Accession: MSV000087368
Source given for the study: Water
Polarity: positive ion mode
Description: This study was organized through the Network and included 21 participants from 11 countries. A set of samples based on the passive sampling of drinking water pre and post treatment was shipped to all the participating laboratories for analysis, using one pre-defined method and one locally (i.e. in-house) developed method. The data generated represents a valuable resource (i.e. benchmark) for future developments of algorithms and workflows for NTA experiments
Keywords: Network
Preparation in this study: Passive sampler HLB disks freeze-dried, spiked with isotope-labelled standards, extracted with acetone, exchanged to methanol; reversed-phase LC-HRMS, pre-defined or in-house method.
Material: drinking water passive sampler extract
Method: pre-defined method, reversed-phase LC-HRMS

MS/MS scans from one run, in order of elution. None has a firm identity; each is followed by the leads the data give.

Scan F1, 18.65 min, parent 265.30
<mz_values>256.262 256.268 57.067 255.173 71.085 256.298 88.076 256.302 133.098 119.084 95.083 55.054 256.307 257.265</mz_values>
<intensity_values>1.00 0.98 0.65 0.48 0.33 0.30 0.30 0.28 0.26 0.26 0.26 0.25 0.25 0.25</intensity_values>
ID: Unassigned.

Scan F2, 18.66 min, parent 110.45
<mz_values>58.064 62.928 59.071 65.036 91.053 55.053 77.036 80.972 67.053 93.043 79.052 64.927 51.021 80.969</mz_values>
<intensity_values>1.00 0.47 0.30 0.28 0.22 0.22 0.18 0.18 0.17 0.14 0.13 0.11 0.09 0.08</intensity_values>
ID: Unknown.

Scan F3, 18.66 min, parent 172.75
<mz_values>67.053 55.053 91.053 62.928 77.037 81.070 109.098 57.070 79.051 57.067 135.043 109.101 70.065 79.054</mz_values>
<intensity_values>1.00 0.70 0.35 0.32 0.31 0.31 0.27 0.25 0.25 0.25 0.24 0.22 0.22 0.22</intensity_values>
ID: Unassigned.

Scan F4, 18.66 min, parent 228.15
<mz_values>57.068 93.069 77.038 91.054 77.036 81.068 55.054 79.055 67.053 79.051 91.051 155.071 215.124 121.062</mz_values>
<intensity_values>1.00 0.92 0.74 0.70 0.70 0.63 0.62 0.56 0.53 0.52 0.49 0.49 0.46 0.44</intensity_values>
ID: Small ions: 91.054 C7H7+, 77.038 C6H5+.

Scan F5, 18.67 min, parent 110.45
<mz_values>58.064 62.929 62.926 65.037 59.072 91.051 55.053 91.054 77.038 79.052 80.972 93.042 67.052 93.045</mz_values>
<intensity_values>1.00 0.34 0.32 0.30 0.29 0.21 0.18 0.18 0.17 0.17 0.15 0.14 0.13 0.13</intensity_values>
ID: Unassigned.

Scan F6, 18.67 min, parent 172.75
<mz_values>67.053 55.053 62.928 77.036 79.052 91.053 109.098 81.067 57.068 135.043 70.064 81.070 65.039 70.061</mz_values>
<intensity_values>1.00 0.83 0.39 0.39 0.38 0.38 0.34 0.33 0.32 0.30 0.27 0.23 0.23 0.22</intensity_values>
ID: Unknown.

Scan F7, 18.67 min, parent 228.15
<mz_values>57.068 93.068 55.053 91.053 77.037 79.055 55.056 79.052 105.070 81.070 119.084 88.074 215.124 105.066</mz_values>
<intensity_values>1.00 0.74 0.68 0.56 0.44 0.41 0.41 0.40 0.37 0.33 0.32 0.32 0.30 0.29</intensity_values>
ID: Small ions: 105.070 C8H9+, 81.070 C6H9+.

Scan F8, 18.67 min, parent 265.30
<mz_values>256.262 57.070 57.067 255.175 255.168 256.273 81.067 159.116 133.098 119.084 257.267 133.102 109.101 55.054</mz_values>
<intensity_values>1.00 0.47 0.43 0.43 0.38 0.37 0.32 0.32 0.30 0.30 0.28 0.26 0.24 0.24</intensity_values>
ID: Small ions: 57.070 C4H9+.

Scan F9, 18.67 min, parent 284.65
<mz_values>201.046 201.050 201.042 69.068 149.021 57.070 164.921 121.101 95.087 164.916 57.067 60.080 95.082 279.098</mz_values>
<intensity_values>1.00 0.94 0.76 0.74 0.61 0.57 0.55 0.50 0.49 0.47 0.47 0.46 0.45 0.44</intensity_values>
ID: Small ions: 57.070 C4H9+.

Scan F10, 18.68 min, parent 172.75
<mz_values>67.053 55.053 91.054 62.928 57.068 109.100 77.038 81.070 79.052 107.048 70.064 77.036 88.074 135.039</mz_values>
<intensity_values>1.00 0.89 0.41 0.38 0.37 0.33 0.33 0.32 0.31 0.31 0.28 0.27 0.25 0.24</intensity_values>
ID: Unknown.

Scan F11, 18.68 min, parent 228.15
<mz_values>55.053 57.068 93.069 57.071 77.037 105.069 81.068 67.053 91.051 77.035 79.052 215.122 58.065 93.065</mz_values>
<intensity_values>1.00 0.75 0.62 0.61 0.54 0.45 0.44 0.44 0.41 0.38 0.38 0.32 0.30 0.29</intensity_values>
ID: Small ions: 58.065 C3H8N+.

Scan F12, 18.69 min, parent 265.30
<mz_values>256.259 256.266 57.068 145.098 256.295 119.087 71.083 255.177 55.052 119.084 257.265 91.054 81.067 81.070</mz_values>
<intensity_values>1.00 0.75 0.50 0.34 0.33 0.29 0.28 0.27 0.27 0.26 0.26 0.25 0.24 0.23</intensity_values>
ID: Unassigned.

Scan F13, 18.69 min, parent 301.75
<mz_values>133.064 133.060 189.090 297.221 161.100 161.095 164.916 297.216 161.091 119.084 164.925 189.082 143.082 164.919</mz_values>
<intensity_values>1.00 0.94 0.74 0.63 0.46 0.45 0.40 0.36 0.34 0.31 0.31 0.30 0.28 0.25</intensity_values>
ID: Unknown.

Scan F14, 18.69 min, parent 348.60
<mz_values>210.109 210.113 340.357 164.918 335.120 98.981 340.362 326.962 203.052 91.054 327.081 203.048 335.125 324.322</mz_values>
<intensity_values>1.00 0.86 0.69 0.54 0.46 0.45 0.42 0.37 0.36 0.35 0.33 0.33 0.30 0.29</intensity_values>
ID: Small ions: 91.054 C7H7+.

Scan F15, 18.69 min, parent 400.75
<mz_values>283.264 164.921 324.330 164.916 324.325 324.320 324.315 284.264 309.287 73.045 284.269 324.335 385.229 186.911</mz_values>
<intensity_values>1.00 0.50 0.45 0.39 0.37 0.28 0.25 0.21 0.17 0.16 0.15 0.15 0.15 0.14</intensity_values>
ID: Not annotated.

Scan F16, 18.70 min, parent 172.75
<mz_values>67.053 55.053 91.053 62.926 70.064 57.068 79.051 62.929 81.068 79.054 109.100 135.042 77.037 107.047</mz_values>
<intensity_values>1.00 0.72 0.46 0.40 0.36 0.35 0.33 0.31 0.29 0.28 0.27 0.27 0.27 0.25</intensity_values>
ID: No confident match or formula.

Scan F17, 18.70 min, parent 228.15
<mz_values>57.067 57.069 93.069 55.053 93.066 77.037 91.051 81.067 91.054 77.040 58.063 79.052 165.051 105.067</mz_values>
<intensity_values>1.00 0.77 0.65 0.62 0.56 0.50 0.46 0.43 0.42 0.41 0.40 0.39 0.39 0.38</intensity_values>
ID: Small ions: 91.054 C7H7+, 57.069 C4H9+.

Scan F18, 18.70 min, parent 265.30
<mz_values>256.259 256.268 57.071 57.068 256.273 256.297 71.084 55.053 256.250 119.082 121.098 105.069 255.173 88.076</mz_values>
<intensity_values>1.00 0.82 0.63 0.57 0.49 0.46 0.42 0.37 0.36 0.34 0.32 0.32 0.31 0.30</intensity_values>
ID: Not annotated.

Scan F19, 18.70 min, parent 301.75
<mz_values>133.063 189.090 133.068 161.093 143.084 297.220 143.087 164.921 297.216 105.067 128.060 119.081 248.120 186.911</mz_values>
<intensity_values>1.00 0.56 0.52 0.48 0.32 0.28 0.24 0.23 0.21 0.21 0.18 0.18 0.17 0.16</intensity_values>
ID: No annotation.

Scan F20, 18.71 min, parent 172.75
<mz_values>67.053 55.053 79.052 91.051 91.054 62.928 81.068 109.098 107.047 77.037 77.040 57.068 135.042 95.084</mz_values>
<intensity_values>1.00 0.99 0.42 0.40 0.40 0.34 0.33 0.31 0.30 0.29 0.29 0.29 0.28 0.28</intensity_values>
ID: No confident match or formula.

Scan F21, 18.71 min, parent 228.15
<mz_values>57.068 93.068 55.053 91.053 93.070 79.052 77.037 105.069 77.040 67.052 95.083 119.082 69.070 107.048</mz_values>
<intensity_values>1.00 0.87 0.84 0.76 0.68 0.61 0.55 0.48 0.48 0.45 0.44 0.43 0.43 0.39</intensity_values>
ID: Small ions: 69.070 C5H9+.

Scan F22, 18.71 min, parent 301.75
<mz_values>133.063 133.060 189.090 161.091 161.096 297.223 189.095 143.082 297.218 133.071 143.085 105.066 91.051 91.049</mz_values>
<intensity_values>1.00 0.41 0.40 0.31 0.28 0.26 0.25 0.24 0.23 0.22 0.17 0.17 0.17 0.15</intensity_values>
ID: Unassigned.

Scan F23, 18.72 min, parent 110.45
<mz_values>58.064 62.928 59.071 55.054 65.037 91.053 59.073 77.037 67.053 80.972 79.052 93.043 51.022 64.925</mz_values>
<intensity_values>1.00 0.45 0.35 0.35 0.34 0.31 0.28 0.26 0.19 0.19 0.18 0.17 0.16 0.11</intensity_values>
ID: No confident match or formula.

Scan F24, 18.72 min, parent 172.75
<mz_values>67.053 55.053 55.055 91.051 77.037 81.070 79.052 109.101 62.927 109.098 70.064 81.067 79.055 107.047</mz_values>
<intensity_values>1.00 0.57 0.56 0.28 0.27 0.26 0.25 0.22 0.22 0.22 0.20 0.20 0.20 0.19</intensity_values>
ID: Unassigned.

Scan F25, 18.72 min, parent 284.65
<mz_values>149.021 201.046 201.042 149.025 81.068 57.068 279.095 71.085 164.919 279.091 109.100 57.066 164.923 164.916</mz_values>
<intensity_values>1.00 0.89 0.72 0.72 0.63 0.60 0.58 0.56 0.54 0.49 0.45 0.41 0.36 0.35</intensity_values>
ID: No annotation.

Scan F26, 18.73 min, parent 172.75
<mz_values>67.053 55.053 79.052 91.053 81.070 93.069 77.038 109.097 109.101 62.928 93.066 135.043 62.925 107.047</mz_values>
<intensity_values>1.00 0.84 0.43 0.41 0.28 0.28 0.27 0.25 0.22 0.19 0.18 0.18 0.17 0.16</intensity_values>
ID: Unknown.

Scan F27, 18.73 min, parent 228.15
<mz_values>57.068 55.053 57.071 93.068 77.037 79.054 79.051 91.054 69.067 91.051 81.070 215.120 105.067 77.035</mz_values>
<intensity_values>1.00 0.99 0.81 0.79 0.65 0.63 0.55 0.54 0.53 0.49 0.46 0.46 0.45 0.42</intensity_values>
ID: Small ions: 91.054 C7H7+, 81.070 C6H9+.

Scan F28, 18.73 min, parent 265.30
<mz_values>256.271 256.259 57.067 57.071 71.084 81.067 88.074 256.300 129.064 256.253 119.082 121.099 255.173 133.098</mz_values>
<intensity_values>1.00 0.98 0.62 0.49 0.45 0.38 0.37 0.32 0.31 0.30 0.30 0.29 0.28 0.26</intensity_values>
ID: Unknown.

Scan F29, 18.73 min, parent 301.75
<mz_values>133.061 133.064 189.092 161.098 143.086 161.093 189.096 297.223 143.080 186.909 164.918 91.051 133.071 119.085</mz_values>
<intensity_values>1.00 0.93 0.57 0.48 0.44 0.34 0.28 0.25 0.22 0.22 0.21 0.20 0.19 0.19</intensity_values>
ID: Unknown.
